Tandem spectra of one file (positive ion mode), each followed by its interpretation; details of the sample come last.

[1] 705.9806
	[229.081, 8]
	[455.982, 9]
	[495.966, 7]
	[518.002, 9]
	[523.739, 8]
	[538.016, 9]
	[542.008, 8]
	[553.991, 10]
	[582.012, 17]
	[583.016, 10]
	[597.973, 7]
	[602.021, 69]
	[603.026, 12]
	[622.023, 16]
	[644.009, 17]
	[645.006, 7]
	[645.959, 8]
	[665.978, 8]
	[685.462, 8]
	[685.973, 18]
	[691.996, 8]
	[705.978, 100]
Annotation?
Mass differences fit HF to 685.973, C2H4O2 to 645.959. No formula scored well. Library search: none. RT = 66 s

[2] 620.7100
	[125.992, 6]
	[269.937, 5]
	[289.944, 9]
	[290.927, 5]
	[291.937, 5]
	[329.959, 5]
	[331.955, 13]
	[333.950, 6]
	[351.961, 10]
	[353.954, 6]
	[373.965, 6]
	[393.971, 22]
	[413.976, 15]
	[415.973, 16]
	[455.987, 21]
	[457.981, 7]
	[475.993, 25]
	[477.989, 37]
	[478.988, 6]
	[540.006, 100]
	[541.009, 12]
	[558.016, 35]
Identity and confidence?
Reads as inorganic or metal-containing ion. Confidence 0.80. RT = 151 s

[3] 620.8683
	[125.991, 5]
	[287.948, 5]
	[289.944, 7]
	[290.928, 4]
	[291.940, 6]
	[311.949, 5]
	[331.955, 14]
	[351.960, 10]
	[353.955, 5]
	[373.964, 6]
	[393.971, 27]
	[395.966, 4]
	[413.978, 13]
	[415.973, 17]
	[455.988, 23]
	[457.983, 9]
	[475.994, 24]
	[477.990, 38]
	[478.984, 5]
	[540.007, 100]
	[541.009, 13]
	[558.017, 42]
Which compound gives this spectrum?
Reads as inorganic or metal-containing ion. Confidence 0.80. RT = 156 s

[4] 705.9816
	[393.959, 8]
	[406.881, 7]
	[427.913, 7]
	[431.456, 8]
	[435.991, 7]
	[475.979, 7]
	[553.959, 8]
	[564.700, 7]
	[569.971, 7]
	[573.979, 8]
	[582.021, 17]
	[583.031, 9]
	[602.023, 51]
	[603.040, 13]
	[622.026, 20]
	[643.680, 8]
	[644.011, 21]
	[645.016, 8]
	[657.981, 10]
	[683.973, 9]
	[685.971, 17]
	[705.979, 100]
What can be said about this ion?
Mass differences fit HF to 685.971, CH4S to 657.981. No formula scored well. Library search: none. RT = 162 s

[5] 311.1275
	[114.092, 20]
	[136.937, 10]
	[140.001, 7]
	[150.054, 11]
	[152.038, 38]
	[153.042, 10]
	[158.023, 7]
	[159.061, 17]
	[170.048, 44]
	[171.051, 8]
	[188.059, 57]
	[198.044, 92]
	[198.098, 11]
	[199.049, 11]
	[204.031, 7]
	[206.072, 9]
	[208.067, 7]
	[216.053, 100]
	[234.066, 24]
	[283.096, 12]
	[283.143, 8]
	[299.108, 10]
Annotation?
Mass differences fit C2H4 to 283.096. Low-mass fragments fit 114.092 C6H12NO+. No formula scored well. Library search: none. RT = 173 s

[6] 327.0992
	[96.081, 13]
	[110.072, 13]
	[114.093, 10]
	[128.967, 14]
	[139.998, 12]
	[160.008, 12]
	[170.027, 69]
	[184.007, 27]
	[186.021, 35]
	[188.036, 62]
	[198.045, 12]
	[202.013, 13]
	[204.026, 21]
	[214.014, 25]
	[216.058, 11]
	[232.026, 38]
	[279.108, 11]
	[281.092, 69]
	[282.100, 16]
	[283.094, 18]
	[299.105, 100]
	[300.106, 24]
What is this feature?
Mass differences fit CO to 299.105, CH2O2 to 281.092. Low-mass fragments fit 96.081 C6H10N+. No formula scored well. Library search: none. RT = 175 s

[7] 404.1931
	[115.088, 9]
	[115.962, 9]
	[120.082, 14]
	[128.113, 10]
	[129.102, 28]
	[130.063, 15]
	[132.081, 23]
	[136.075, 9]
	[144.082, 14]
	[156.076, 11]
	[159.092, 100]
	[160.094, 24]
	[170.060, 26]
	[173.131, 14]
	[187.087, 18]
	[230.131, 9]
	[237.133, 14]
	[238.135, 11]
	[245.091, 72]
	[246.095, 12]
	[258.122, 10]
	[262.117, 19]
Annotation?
Low-mass fragments fit 132.081 C9H10N+, 120.082 C8H10N+. No formula scored well. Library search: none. RT = 183 s

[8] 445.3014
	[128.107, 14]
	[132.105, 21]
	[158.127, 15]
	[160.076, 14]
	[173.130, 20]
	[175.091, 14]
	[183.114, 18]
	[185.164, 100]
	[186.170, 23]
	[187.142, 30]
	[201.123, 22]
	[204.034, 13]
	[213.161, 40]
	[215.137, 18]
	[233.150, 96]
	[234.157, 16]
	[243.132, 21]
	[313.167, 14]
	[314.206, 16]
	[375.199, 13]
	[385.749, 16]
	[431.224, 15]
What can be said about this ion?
Tentative composition C21H41N4O6+. Confidence 0.54. RT = 194 s.
Fragment ions: 128.107 C7H14NO+ | 160.076 C10H10NO+ | 185.164 C10H21N2O+ | 187.142 C9H19N2O2+ | 201.123 C9H17N2O3+ | 213.161 C11H21N2O2+ | 215.137 C10H19N2O3+ | 233.150 C10H21N2O4+ | 243.132 C11H19N2O4+ | 314.206 C15H28N3O4+ (C6H13NO2 lost)

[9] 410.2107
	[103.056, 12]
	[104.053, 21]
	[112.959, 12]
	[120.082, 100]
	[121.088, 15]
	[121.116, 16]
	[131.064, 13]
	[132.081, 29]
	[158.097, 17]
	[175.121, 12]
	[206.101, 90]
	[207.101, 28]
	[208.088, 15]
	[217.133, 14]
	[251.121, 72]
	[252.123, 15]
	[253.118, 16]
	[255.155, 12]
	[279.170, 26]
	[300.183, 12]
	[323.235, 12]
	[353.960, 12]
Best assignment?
Low-mass fragments fit 158.097 C11H12N+, 132.081 C9H10N+. No formula scored well. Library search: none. RT = 204 s

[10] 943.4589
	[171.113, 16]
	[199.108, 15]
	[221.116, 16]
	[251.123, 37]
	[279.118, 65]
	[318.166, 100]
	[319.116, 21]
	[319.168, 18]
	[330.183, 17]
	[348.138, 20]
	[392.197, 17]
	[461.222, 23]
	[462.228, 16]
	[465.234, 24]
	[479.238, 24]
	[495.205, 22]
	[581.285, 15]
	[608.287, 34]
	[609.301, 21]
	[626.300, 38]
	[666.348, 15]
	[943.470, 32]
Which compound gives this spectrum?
Tentative composition C45H67N8O12S+. Confidence 0.62. RT = 213 s.
Fragment ions: 171.113 C8H15N2O2+

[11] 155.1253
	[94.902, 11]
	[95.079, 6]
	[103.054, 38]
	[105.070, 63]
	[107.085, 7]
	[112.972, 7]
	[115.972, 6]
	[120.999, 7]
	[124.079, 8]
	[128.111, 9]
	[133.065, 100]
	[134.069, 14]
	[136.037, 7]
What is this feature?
No formula scored well. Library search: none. RT = 249 s

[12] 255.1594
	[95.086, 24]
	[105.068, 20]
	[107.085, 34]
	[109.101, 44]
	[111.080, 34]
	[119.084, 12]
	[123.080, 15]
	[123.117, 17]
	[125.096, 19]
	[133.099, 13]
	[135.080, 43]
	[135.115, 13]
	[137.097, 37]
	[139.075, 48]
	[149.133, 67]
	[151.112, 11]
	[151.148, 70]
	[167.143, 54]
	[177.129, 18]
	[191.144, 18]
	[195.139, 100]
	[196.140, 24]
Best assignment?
C14H23O4+; most likely C14H22O4 as [M+H]+. No structure assigned. Confidence 0.88. RT = 289 s.
Fragment ions: 95.086 C7H11+ (C7H12O4 lost) | 107.085 C8H11+ (C6H12O4 lost) | 109.101 C8H13+ (C6H10O4 lost) | 111.080 C7H11O+ (C7H12O3 lost) | 119.084 C9H11+ (C5H12O4 lost) | 123.080 C8H11O+ (C6H12O3 lost) | 123.117 C9H15+ (C5H8O4 lost) | 125.096 C8H13O+ (C6H10O3 lost) | 135.080 C9H11O+ (C5H12O3 lost) | 137.097 C9H13O+ (C5H10O3 lost) | 139.075 C8H11O2+ (C6H12O2 lost) | 149.133 C11H17+ (C3H6O4 lost) | 151.112 C10H15O+ (C4H8O3 lost) | 151.148 C11H19+ (C3H4O4 lost) | 167.143 C11H19O+ (C3H4O3 lost) | 191.144 C13H19O+ (CH2O2 + H2O lost) | 195.139 C12H19O2+ (C2H4O2 lost)

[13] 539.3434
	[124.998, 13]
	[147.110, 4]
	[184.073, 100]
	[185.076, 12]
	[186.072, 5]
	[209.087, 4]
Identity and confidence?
Tentative composition C25H52N2O8P+. Confidence 0.59. RT = 366 s

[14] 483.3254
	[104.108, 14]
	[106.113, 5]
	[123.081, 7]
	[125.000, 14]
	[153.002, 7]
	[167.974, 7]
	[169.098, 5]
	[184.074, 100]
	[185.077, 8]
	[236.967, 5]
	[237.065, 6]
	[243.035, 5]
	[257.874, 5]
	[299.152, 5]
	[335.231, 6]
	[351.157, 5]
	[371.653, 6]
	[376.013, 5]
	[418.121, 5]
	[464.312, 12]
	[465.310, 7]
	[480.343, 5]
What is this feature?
Low-mass fragments fit 123.081 C8H11O+, 104.108 C5H14NO+. No formula scored well. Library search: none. RT = 385 s

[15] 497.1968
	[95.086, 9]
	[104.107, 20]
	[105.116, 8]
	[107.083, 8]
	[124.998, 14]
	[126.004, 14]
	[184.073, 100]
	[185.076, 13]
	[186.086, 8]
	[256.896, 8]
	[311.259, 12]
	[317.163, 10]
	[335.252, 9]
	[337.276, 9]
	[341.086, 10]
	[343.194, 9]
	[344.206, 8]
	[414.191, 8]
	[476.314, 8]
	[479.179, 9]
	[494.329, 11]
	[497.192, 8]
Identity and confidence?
Low-mass fragments fit 104.107 C5H14NO+, 95.086 C7H11+. No formula scored well. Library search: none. RT = 388 s

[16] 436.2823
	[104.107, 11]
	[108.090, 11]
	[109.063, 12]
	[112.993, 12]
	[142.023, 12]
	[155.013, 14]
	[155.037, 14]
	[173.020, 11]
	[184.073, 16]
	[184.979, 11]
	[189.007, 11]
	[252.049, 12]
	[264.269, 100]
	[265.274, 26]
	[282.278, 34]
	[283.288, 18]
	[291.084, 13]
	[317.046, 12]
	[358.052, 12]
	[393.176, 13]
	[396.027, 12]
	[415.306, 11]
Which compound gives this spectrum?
Ion formula C21H43NO6P+; adduct and structure open. This ion alone may not settle the call. RT = 393 s

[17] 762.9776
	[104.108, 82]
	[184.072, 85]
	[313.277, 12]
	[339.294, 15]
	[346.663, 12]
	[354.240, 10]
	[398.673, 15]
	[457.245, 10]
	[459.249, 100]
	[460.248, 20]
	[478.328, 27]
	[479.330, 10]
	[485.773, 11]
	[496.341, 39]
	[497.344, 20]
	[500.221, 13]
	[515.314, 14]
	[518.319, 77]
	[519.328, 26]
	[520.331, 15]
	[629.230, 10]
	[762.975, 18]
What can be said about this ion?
Low-mass fragments fit 104.108 C5H14NO+. No formula scored well. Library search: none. RT = 411 s

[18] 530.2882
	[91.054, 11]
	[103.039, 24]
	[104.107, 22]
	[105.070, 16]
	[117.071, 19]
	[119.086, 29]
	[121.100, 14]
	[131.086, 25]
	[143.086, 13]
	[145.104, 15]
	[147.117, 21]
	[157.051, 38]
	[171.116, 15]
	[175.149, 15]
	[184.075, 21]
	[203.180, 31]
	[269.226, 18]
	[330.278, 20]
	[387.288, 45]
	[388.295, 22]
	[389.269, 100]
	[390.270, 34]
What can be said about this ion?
Tentative composition C26H45NO8P+. Confidence 0.77. RT = 413 s.
Fragment ions: 91.054 C7H7+ | 103.039 C4H7O3+ | 104.107 C5H14NO+ | 105.070 C8H9+ | 119.086 C9H11+ | 121.100 C9H13+ | 131.086 C10H11+ | 143.086 C11H11+ | 147.117 C11H15+ | 171.116 C13H15+ | 203.180 C15H23+ | 269.226 C20H29+ | 330.278 C22H36NO+ | 387.288 C25H39O3+ (CH6NO5P lost) | 389.269 C24H37O4+ (C2H8NO4P lost)

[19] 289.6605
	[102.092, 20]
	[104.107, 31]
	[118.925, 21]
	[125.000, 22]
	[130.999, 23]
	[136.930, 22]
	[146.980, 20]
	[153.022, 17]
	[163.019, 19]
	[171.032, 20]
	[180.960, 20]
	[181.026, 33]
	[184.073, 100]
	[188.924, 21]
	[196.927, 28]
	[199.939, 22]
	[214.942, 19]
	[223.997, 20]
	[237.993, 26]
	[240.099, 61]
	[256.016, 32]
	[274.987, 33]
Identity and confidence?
No formula scored well. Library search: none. RT = 423 s

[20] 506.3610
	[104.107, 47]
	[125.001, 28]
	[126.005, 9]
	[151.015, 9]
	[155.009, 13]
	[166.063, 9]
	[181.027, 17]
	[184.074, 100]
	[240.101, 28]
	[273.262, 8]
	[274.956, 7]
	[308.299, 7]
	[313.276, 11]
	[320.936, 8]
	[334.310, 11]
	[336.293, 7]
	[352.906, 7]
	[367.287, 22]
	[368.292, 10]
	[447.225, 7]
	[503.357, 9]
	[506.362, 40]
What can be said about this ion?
A weak lead: LPC O-18:2, C26H52NO6P, [M+H]+. Confidence 0.69. RT = 438 s.
Fragment ions: 104.107 C5H14NO+ | 125.001 C2H6O4P+ | 151.015 C4H8O4P+ | 155.009 C3H8O5P+ | 334.310 C22H40NO+ (C4H13O5P lost)

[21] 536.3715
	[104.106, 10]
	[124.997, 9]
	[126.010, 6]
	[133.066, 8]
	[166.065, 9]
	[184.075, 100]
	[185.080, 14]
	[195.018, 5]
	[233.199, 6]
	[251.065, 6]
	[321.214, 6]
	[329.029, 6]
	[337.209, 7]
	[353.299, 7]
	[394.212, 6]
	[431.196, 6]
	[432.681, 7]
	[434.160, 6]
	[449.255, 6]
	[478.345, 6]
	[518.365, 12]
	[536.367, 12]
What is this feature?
C27H55NO7P+; most likely C27H54NO7P as [M+H]+. No structure assigned. Confidence 0.95. RT = 447 s.
Fragment ions: 104.106 C5H14NO+ | 166.065 C12H8N+ | 536.367 C27H55NO7P+ (precursor)

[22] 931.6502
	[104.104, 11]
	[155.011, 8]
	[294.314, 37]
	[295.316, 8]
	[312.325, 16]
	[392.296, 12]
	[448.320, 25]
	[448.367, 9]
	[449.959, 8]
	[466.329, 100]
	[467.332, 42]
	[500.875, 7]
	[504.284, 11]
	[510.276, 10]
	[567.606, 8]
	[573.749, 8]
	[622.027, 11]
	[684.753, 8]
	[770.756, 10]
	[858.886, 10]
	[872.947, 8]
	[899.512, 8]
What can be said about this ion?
Tentative composition C53H92N2O9P+. Confidence 0.61. RT = 471 s.
Fragment ions: 294.314 C20H40N+ | 312.325 C20H42NO+ | 392.296 C27H38NO+ | 567.606 C38H79O2+

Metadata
Source: Homo sapiens
Mass spectrometer: maXis
Preparation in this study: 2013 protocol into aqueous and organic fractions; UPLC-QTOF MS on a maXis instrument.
Material: gastrointestinal mucosal biopsy or stool
Method: organic extract, maXis
Dataset: Human dataset
Keywords: Human, Gastrointestinal tract
